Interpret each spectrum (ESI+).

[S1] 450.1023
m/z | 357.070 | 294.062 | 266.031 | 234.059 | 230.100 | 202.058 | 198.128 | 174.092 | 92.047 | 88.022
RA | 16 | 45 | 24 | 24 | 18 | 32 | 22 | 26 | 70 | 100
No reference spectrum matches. Formula: undetermined. Observed at 10.8 min.

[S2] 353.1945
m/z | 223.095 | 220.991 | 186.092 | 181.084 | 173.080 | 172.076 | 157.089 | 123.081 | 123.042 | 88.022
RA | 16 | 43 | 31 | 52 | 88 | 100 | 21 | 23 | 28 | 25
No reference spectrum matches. Formula: undetermined. By mass alone: 123.081 C8H11O+. Observed at 10.8 min.

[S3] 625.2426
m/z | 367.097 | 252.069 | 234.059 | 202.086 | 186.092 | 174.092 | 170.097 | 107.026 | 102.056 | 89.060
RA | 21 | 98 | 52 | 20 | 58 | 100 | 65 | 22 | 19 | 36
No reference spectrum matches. Formula: undetermined. By mass alone: 102.056 C4H8NO2+, 89.060 C4H9O2+. Commonly read as 89.060 (polyethylene glycol unit), though other structures fit. Observed at 10.8 min.

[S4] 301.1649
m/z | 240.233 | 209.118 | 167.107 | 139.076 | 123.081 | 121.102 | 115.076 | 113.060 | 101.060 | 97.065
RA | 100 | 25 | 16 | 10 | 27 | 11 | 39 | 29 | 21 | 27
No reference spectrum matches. Formula: undetermined. Precursor loses C6H12O6 to 121.102. By mass alone: 123.081 C8H11O+, 121.102 C9H13+, 115.076 C6H11O2+, 113.060 C6H9O2+, 101.060 C5H9O2+, 97.065 C6H9O+. Observed at 10.8 min.

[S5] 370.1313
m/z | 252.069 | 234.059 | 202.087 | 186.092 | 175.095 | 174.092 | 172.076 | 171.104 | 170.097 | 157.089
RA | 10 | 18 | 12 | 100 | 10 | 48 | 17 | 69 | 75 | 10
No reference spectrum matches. Candidate ion formulas, none certain: C17H24NO6S+, score 0.10. Observed at 10.8 min.

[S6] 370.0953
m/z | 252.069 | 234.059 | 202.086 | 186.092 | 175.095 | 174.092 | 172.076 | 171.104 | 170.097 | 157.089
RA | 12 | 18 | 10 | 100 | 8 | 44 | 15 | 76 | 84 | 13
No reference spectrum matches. Formula: undetermined. Observed at 10.8 min.

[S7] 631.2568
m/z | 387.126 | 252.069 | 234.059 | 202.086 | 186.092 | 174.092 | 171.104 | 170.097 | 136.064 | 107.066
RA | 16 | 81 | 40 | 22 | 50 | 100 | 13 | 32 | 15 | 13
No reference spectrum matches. Formula: undetermined. Observed at 10.8 min.

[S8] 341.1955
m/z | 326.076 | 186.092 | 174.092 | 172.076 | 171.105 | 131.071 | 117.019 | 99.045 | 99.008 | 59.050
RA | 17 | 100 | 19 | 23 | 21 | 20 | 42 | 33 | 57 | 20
Assigned ions: 131.071 C6H11O3+, 117.019 C4H5O4+, 99.045 C5H7O2+, 99.008 C4H3O3+, 59.050 C3H7O+. Ion formula probably C18H29O6+. Confidence 0.53. Observed at 10.9 min.

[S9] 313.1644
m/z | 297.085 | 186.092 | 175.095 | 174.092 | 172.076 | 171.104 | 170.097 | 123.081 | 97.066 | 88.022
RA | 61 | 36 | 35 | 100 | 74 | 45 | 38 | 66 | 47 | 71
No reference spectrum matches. Formula: undetermined. By mass alone: 123.081 C8H11O+, 97.066 C6H9O+. Observed at 10.9 min.

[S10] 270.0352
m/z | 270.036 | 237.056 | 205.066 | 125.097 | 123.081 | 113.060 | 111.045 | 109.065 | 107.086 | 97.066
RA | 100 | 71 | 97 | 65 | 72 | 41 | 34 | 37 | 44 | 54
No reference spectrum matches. Candidate ion formulas, none certain: C12H13ClNO2S+, score 0.64. Top candidate: [M+H]+ of C12H12ClNO2S. If C12H13ClNO2S+: main product ions: 123.081 C8H11O+, 107.086 C8H11+, 97.066 C6H9O+. Observed at 10.9 min.

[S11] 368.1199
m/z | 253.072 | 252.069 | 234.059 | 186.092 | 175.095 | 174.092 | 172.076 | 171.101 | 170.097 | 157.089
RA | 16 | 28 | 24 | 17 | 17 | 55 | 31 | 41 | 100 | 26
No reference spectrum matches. Formula: undetermined. Observed at 10.9 min.

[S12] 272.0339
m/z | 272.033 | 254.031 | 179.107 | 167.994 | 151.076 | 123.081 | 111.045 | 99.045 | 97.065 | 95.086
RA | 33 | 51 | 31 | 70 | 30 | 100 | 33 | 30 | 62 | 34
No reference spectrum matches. Formula: undetermined. By mass alone: 123.081 C8H11O+, 111.045 C6H7O2+, 99.045 C5H7O2+, 97.065 C6H9O+. Observed at 10.9 min.

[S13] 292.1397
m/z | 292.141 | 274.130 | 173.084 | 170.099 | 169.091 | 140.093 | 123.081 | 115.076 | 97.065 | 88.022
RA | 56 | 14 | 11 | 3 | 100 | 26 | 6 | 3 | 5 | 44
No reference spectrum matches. Formula: undetermined. Precursor loses H2O to 274.130. By mass alone: 123.081 C8H11O+. Observed at 10.9 min.

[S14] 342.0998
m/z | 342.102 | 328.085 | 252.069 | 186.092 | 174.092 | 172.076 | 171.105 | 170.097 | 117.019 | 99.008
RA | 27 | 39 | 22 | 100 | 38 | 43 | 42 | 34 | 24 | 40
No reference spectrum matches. Formula: undetermined. By mass alone: 99.008 C4H3O3+. Observed at 10.9 min.

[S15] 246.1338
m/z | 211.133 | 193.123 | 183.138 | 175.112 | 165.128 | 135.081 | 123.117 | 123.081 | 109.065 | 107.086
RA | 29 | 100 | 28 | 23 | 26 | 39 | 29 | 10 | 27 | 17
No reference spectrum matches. Formula: undetermined. By mass alone: 123.081 C8H11O+, 109.065 C7H9O+, 107.086 C8H11+. Observed at 10.9 min.

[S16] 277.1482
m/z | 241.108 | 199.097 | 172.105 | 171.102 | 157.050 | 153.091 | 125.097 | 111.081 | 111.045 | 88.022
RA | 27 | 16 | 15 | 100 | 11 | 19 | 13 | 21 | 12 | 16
Likely formula C12H18O6 ([M+NH4]+, ion C12H22NO6+). The selected precursor is its M+1 isotope peak. Confidence 0.85. Observed at 10.9 min.

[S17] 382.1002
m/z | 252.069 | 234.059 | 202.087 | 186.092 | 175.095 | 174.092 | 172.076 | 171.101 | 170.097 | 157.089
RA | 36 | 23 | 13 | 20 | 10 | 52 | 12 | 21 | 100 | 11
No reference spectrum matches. Formula: undetermined. Observed at 10.9 min.

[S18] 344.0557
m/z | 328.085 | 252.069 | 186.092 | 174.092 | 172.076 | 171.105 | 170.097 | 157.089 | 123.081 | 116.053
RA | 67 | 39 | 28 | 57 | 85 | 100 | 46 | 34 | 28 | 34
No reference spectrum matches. Formula: undetermined. By mass alone: 123.081 C8H11O+. Observed at 10.9 min.

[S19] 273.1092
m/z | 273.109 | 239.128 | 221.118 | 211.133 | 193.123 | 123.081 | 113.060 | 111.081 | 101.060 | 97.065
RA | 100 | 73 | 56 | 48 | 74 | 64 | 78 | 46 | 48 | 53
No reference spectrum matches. Formula: undetermined. By mass alone: 123.081 C8H11O+, 113.060 C6H9O2+, 111.081 C7H11O+, 101.060 C5H9O2+, 97.065 C6H9O+. Observed at 10.9 min.

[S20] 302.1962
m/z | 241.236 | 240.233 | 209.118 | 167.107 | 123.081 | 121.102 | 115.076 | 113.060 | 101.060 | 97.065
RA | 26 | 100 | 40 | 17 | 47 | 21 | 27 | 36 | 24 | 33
Fragment formulas: 209.118 C12H17O3+, 123.081 C8H11O+, 113.060 C6H9O2+. Likely formula C15H24O5 ([M+NH4]+, ion C15H28NO5+). Confidence 0.94. Observed at 10.9 min.

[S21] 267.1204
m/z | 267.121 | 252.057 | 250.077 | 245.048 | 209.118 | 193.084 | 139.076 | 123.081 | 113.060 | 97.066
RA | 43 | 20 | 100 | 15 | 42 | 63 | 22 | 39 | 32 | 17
Ion formula probably C12H20NaO5+. This ion alone may not settle the call. Confidence 0.74. Observed at 10.9 min.

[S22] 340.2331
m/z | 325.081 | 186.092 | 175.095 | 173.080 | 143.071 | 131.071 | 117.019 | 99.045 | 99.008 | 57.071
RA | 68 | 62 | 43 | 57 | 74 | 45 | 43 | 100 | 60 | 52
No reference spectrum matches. Formula: undetermined. By mass alone: 131.071 C6H11O3+, 99.045 C5H7O2+, 99.008 C4H3O3+, 57.071 C4H9+. Observed at 10.9 min.

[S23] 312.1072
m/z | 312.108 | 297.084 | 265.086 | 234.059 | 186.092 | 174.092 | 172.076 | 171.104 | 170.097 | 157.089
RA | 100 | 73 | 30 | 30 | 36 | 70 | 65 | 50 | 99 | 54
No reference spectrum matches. Formula: undetermined. Observed at 10.9 min.

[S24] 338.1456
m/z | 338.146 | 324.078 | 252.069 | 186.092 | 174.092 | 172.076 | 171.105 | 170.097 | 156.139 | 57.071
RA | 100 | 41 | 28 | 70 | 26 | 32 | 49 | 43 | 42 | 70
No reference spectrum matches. Candidate ion formulas, none certain: C13H24NO9+, score 0.57. If C13H24NO9+: fragment formulas: 186.092 C12H12NO+, 156.139 C9H18NO+, 57.071 C4H9+. Observed at 10.9 min.

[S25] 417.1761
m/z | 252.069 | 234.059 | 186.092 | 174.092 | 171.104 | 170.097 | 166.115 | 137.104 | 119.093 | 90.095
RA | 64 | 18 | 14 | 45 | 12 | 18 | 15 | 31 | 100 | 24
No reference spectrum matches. Formula: undetermined. Observed at 10.9 min.

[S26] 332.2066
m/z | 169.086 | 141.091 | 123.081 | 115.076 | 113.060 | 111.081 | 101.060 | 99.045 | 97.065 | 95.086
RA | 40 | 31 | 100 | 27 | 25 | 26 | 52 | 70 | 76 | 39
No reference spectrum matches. Candidate ion formulas, none certain: C16H30NO6+, score 0.51. If C16H30NO6+: fragment formulas: 169.086 C9H13O3+, 123.081 C8H11O+, 101.060 C5H9O2+, 99.045 C5H7O2+, 97.065 C6H9O+, 95.086 C7H11+. Observed at 10.9 min.

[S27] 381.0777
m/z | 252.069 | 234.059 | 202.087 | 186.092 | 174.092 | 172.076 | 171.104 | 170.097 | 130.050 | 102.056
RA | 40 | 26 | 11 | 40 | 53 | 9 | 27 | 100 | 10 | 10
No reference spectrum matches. Formula: undetermined. By mass alone: 130.050 C5H8NO3+, 102.056 C4H8NO2+. Observed at 10.9 min.

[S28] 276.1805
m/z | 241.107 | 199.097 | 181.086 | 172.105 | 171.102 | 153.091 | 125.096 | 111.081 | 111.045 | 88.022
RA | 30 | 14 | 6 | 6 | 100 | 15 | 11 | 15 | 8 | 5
Peaks explained: 199.097 C10H15O4+, 125.096 C8H13O+, 111.081 C7H11O+. Likely formula C13H22O5 ([M+NH4]+, ion C13H26NO5+). Confidence 0.83. Observed at 10.9 min.

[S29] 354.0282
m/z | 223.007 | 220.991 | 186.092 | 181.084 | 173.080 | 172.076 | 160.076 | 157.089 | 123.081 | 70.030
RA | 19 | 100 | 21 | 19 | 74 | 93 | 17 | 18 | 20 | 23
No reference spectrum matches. Formula: undetermined. By mass alone: 123.081 C8H11O+, 70.030 C3H4NO+. Observed at 10.9 min.

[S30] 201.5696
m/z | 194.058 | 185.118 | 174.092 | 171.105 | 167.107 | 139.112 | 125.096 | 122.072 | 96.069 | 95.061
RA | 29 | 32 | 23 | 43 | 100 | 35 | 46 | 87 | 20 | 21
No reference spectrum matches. Formula: undetermined. Observed at 10.9 min.

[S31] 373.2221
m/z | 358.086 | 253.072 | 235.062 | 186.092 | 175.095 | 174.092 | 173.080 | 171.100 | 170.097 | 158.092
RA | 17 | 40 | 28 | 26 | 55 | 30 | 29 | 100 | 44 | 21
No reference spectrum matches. Formula: undetermined. Observed at 10.9 min.

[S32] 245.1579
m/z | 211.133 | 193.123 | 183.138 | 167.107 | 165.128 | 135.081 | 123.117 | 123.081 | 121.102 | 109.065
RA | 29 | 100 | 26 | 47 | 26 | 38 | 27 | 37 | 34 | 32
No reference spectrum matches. Formula: undetermined. By mass alone: 123.117 C9H15+. Observed at 10.9 min.

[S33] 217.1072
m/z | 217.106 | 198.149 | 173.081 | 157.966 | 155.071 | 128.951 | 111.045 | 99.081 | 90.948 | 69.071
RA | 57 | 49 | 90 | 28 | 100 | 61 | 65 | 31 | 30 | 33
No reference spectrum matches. Candidate ion formulas, none certain: C10H17O5+, score 0.80. Top candidate: [M+H]+ of C10H16O5. If C10H17O5+: main product ions: 173.081 C8H13O4+, 155.071 C8H11O3+. Observed at 10.9 min.

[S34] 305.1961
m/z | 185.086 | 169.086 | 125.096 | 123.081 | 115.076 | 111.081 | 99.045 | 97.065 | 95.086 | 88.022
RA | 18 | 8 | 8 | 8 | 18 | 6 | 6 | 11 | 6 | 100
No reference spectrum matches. Formula: undetermined. By mass alone: 115.076 C6H11O2+, 111.081 C7H11O+, 99.045 C5H7O2+, 97.065 C6H9O+, 95.086 C7H11+. Observed at 10.9 min.

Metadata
Source given for the study: environmental samples
Run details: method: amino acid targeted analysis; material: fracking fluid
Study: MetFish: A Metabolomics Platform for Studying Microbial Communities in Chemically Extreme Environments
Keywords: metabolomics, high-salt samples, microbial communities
